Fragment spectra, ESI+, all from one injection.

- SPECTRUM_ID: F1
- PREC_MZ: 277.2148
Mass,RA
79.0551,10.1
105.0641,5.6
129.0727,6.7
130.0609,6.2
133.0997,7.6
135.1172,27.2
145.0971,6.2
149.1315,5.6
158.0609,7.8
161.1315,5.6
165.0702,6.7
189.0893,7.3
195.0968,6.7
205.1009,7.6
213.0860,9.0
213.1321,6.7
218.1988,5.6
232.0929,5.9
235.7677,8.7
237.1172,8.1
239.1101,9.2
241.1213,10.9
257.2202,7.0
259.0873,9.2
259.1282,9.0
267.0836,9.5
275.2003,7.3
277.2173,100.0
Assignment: Ion formula C18H29O2+; adduct and structure open. A better scan would help confirm this. Retention 260 s.

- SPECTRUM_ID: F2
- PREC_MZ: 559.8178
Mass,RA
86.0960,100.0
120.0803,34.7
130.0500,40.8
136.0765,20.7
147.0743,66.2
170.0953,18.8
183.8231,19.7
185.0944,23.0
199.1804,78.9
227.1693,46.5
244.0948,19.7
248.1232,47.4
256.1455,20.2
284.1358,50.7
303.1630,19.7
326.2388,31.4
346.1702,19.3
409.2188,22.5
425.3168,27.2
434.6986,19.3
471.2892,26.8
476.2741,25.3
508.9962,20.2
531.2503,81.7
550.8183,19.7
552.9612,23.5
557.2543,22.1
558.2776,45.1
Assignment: By mass alone: 130.0500 C5H8NO3+, 120.0803 C8H10N+, 86.0960 C5H12N+. Commonly read as 120.0803 (phenylalanine immonium), 86.0960 (leucine or isoleucine immonium), though other structures fit. No confident formula. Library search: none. Retention 247 s.

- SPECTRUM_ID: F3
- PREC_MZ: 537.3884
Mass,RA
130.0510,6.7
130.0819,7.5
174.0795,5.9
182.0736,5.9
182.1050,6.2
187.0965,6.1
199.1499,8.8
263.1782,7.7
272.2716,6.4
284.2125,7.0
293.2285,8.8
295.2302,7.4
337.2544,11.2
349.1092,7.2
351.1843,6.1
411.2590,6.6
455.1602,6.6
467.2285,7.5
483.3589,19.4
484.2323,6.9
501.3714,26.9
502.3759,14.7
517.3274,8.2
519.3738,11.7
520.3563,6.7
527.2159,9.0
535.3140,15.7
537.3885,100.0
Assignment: Best ion formula, uncertain: C30H53N2O6+. Retention 263 s.

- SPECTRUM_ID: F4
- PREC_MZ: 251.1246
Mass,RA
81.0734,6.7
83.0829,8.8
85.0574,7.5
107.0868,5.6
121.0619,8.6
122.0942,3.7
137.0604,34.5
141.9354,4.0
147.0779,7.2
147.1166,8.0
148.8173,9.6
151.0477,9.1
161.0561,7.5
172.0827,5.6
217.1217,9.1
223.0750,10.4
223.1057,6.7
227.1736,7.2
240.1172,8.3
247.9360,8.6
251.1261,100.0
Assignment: Best ion formula, uncertain: C12H20NaO4+. Another ion of the same compound would help confirm this. Retention 255 s.

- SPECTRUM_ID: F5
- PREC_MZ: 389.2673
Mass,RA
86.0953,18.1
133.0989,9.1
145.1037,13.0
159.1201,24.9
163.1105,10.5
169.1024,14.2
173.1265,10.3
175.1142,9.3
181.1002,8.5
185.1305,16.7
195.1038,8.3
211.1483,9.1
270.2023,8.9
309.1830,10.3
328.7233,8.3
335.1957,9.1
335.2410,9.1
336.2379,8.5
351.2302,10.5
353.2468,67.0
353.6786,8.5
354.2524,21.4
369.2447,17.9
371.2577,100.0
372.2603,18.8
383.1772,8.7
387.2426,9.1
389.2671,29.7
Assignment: Losses from the precursor: H2O to 371.2577, 2 H2O to 353.2468. No confident formula. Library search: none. Retention 253 s.

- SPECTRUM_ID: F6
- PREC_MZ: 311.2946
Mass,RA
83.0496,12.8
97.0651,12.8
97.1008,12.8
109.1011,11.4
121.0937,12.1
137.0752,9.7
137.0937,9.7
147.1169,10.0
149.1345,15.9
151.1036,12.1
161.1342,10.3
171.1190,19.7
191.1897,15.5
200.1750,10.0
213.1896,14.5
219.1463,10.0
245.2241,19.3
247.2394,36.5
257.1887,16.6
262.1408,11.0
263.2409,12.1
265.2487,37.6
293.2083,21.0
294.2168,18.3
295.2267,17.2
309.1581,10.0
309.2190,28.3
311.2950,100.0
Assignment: Best ion formula, uncertain: C20H39O2+. Much of the strong signal is not assigned to this ion. Retention 258 s.

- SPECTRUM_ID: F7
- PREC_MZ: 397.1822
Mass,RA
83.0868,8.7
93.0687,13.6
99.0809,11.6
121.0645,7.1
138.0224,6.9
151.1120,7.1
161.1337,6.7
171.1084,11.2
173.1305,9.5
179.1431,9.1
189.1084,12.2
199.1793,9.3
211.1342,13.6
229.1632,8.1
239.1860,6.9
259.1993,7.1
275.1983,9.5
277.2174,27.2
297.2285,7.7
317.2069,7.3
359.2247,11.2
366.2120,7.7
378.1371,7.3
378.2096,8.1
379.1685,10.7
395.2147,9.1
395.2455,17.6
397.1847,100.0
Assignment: Best ion formula, uncertain: C18H30NaO8+. Another ion of the same compound would help confirm this. Retention 243 s.

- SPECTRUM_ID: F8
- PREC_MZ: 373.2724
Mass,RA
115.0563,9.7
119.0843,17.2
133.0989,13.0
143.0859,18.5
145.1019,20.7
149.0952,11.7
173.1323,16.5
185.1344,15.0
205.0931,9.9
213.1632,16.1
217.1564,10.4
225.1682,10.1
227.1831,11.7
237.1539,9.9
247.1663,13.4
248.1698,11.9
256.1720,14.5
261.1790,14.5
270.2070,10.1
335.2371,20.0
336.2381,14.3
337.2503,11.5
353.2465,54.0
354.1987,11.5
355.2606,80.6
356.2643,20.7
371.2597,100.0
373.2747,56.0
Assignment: Best ion formula, uncertain: C24H37O3+. Retention 265 s.

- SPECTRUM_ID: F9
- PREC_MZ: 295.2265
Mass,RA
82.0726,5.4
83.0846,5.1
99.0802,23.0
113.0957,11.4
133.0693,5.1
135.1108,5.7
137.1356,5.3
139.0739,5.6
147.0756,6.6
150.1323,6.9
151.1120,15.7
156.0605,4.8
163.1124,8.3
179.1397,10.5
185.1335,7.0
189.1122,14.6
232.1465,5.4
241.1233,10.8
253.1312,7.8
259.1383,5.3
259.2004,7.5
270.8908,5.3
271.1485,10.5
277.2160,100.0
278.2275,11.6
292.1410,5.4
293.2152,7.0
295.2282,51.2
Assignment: Ion C18H31O3+, likely [M+H]+ of C18H30O3; structure open. Retention 259 s.
Annotated peaks: m/z 295.2282 C18H31O3+ precursor; m/z 277.2160 C18H29O2+ (loss of H2O); m/z 163.1124 C11H15O+; m/z 151.1120 C10H15O+; m/z 113.0957 C7H13O+; m/z 99.0802 C6H11O+; m/z 83.0846 C6H11+

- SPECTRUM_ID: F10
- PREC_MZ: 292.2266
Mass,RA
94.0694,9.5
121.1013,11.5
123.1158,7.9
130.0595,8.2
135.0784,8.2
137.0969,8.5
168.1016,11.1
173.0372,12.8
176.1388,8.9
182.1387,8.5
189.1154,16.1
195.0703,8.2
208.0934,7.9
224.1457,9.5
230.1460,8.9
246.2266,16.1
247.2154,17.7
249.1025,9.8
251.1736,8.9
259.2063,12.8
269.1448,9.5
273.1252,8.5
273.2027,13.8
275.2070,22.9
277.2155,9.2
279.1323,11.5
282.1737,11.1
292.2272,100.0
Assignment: Ion formula C18H30NO2+; adduct and structure open. Retention 251 s.

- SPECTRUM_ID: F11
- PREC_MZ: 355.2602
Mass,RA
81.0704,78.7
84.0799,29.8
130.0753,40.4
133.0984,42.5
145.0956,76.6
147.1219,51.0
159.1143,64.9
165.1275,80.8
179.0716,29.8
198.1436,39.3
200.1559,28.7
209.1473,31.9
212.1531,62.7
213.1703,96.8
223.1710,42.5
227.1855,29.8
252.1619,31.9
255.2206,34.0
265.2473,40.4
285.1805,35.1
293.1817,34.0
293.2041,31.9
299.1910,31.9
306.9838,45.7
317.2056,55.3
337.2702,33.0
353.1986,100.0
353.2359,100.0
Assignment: By mass alone: 165.1275 C11H17O+, 81.0704 C6H9+. No confident formula. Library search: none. Retention 263 s.

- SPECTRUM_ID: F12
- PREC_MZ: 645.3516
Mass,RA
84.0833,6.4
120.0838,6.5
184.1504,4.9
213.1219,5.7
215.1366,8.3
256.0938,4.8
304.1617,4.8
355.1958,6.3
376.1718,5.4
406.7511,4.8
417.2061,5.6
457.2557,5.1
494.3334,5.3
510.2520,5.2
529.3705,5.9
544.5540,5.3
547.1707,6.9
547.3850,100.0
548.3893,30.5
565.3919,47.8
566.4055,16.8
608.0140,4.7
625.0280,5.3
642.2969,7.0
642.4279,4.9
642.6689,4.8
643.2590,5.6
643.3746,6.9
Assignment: Ion C30H53N4O9S+, likely [M+H]+ of C30H52N4O9S; structure open. Retention 253 s.
Annotated peaks: m/z 547.3850 C30H51N4O5+ (loss of H2O4S); m/z 510.2520 C26H40NO7S+; m/z 494.3334 C24H48NO9+; m/z 417.2061 C19H33N2O6S+; m/z 376.1718 C15H26N3O8+; m/z 355.1958 C15H31O9+; m/z 120.0838 C5H14NS+

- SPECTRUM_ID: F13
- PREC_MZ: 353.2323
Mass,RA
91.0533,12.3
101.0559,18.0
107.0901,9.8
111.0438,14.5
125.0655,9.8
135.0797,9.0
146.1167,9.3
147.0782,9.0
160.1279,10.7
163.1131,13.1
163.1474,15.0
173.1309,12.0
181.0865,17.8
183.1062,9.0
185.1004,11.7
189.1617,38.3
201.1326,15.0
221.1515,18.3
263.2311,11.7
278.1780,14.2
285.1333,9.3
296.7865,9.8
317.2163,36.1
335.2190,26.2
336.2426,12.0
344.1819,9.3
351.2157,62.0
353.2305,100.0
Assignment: Best ion formula, uncertain: C20H33O5+. Retention 245 s.

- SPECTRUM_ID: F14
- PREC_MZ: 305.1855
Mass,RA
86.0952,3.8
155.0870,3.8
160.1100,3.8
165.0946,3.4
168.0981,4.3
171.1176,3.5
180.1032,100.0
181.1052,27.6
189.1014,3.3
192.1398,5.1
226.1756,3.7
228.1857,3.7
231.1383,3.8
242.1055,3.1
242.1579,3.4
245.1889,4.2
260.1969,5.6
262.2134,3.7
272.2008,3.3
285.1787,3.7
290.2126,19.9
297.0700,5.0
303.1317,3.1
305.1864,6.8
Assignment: Ion C17H25N2O3+, likely [M+H]+ of C17H24N2O3; structure open. Retention 246 s.

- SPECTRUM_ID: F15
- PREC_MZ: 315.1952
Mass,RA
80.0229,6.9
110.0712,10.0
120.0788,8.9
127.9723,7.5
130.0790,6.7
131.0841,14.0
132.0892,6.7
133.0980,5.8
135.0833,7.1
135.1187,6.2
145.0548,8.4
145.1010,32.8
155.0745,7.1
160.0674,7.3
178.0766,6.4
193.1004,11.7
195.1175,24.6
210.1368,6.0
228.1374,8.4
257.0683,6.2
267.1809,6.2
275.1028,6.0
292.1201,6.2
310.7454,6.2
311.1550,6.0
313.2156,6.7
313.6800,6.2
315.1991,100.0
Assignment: By mass alone: 145.1010 C11H13+, 110.0712 C5H8N3+. Commonly read as 110.0712 (histidine immonium), though other structures fit. No confident formula. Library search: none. Retention 246 s.

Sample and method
Organism: Mus musculus
Instrument: maXis
Health: HCC
Antibiotics: none
Material: feces
Treatment: high-fat diet
Method: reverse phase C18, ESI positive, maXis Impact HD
Strain: C57Bl/6
Time: 11 months
Extract: ethanol-water (9:1)
Title: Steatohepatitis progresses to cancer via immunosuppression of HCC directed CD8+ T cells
